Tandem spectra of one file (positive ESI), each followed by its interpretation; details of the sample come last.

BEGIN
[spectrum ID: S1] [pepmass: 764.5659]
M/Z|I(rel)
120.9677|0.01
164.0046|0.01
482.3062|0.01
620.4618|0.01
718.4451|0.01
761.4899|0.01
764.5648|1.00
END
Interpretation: Composition C42H79NNaO9+; not identified further. This ion alone may not settle the call. Eluted at 627 s.

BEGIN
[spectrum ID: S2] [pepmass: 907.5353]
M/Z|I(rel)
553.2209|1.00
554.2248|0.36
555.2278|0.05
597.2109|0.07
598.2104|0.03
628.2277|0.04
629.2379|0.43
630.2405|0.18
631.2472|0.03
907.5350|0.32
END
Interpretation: Ion formula probably C55H72N4NaO6+. Eluted at 773 s.
Candidates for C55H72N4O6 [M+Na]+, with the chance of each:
  Pheophytin-b, C=Cc1c(C)c2cc3nc(c4c5[nH]c(cc6nc(cc1[nH]2)C(C=O)=C6CC)c(C)c5C(=O)C4C(=O)OC)C(CCC(=O)OCC=C(C)CCCC(C)CCCC(C)CCCC(C)C)C3C: 0.13
  other: 0.87
Fragment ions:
  907.5350 C55H72N4NaO6+ (precursor)
  597.2109 C34H30N4NaO5+

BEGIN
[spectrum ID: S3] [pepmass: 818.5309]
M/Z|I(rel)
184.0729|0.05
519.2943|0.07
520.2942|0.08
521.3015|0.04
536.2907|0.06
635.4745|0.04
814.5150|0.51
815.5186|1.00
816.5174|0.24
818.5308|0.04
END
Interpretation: Ion formula probably C44H78NNaO9P+. This ion alone may not settle the call. Much of the strong signal is not assigned to this ion. Eluted at 544 s.

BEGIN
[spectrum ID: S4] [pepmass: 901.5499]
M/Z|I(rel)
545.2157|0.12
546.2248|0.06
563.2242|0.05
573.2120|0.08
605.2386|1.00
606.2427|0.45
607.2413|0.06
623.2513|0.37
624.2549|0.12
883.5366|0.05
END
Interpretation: Tentatively C=Cc1c(C)c2cc3nc(c4c5[nH]c(cc6nc(cc1[nH]2)C(C=O)=C6CC)c(C)c5C(=O)C4(O)C(=O)OC)C(CCC(=O)OCC=C(C)CCCC(C)CCCC(C)CCCC(C)C)C3C or a related isomer (C55H72N4O7, [M+H]+). Eluted at 755 s.
Candidates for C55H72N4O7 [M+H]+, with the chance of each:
  C=Cc1c(C)c2cc3nc(c4c5[nH]c(cc6nc(cc1[nH]2)C(C=O)=C6CC)c(C)c5C(=O)C4(O)C(=O)OC)C(CCC(=O)OCC=C(C)CCCC(C)CCCC(C)CCCC(C)C)C3C: 0.52
  other: 0.48
Fragment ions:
  883.5366 C55H71N4O6+ (loss of H2O)
  623.2513 C35H35N4O7+
  605.2386 C35H33N4O6+
  573.2120 C34H29N4O5+
  545.2157 C33H29N4O4+

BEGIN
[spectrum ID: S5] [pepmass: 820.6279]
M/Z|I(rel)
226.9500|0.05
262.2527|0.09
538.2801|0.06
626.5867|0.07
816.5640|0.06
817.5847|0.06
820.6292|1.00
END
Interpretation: Ion formula probably C46H87NNaO9+. A better scan would help confirm this. Eluted at 699 s.

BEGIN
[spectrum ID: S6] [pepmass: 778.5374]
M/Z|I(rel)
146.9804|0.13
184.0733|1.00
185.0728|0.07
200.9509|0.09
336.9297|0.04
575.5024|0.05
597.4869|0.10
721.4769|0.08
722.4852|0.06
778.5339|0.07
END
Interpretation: C44H77NO8P+; most likely C44H76NO8P as [M+H]+. No structure assigned. Class: Glycerophospholipids. Eluted at 788 s.
Fragment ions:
  778.5339 C44H77NO8P+ (precursor)
  721.4769 C41H70O8P+ (loss of C3H7N)
  597.4869 C39H65O4+ (loss of C5H12NO4P)
  575.5024 C37H67O4+
  184.0733 C5H15NO4P+

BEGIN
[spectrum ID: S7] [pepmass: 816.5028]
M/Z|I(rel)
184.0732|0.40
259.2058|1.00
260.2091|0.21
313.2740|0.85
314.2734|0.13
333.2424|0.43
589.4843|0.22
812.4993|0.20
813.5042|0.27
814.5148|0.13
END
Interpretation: No confident formula. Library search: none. Eluted at 555 s.

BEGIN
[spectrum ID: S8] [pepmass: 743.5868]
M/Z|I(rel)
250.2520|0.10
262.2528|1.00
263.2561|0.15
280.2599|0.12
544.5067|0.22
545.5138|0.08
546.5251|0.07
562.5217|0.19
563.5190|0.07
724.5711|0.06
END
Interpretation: Likely the lipid HexCer 36:2;O3 (C42H79NO9, [M+H]+). What was isolated is the M+1 isotope of that ion. Eluted at 630 s.

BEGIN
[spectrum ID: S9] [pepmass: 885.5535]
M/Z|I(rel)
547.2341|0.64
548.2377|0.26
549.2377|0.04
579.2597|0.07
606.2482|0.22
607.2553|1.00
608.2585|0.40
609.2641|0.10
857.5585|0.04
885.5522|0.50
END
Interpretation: C55H73N4O6+; most likely C55H72N4O6 as [M+H]+. No structure assigned. Eluted at 771 s.
Candidates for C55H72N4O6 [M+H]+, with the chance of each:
  C=CC1=C(C)C2=NC1=CC1=NC(=C(CC)C1=CO)C=c1[nH]c3c(c1C)C(=O)C(C(=O)OC)C=3C1=NC(=C2)C(C)C1CCC(=O)OCC=C(C)CCCC(C)CCCC(C)CCCC(C)C: 0.30
  C=CC1=C(C)C2=NC1=CC1=NC(=CC3=NC4=C(C5=NC(=C2)C(C)C5CCC(=O)OCC=C(C)CCCC(C)CCCC(C)CCCC(C)C)C(O)(C(=O)OC)C(=O)C4=C3C)C(CC)=C1C: 0.07
  C=CC1=C2C=C3N=C(C=c4[nH]c5c(c4C)C(=O)C(C(=O)OC)C=5C4=NC(=CC(=N2)C1=CO)C(C)C4CCC(=O)OCC=C(C)CCCC(C)CCCC(C)CCCC(C)C)C(CC)=C3C: 0.04
  other: 0.59
Fragment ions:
  885.5522 C55H73N4O6+ (precursor)
  857.5585 C54H73N4O5+ (loss of CO)
  607.2553 C35H35N4O6+
  606.2482 C35H34N4O6+•
  579.2597 C34H35N4O5+
  547.2341 C33H31N4O4+

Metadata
Source given for the study: food metagenome
Acquired on: maXis
Material: Green tea
Extract: ethanol
Method: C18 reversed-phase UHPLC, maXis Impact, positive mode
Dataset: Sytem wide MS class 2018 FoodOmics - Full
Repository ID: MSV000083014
